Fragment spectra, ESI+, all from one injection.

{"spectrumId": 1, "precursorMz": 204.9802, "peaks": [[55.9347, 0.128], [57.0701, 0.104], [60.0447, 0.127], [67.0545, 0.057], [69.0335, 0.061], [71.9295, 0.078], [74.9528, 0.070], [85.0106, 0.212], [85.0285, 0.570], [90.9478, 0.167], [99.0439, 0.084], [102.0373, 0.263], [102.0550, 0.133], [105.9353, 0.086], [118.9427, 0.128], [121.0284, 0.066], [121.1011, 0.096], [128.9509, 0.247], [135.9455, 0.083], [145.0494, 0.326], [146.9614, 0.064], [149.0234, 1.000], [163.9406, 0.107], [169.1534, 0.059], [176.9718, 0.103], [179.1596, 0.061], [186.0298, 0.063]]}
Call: Fragments with one fitting formula: 85.0285 C4H5O2+, 69.0335 C4H5O+. Formula: undetermined. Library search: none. Observed at 64 s.

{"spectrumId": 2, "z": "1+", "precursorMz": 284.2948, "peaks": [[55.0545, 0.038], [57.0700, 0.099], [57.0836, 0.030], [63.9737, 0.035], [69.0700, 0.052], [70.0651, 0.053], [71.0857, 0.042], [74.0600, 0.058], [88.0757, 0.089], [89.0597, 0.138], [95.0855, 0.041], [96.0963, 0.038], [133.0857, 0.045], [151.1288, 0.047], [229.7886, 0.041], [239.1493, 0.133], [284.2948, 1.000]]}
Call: Likely formula C18H37NO ([M+H]+, ion C18H38NO+). Observed at 193 s.

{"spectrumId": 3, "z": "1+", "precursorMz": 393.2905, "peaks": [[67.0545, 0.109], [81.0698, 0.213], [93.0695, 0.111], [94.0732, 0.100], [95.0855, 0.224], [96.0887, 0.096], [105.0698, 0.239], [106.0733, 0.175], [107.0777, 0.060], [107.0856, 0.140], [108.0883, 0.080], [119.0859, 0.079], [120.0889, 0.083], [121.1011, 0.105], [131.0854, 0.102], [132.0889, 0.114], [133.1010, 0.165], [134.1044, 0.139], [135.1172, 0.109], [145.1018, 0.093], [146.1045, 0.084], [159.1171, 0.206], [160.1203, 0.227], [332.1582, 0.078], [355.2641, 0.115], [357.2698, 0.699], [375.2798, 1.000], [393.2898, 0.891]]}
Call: Tentative composition C24H39O4+. The selected precursor is its M+2 isotope peak. Observed at 349 s.

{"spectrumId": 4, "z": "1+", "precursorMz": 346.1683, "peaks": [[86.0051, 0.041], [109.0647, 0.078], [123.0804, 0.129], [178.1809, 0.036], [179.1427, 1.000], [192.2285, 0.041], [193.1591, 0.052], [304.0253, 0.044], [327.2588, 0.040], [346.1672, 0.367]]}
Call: Tentative composition C16H28NO5S+. Confidence 0.54. Observed at 361 s.
Assigned peaks: 86.0051 = C3H4NS+; 109.0647 = C7H9O+; 123.0804 = C8H11O+; 179.1427 = C12H19O+; 193.1591 = C13H21O+; 346.1672 = C16H28NO5S+ precursor

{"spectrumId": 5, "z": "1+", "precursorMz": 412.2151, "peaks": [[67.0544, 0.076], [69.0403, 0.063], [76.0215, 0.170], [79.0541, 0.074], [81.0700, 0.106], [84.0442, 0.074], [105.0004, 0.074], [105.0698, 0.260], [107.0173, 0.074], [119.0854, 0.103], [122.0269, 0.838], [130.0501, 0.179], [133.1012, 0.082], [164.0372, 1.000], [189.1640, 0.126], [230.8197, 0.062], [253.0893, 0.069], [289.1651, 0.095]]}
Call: Likely formula C21H33NO5S ([M+H]+, ion C21H34NO5S+). Confidence 0.90. Observed at 409 s.
Assigned peaks: 67.0544 = C5H7+; 76.0215 = C2H6NS+; 79.0541 = C6H7+; 81.0700 = C6H9+; 84.0442 = C4H6NO+; 105.0004 = C3H5O2S+; 105.0698 = C8H9+; 119.0854 = C9H11+; 122.0269 = C3H8NO2S+; 130.0501 = C5H8NO3+; 133.1012 = C10H13+; 164.0372 = C5H10NO3S+; 189.1640 = C14H21+; 253.0893 = C13H17O3S+
Chance of each structure for C21H33NO5S [M+H]+: CCCCCCCC=CC=CC=CC(CC(=O)O)SCC(NC(C)=O)C(=O)O (in silico) 14%; CCCCCC=CC=CC=CC(CCCC(=O)O)SCC(NC(C)=O)C(=O)O (in silico) 3%; none of these 83%

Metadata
Species: Mus musculus
Acquired on: Q Exactive
Dataset: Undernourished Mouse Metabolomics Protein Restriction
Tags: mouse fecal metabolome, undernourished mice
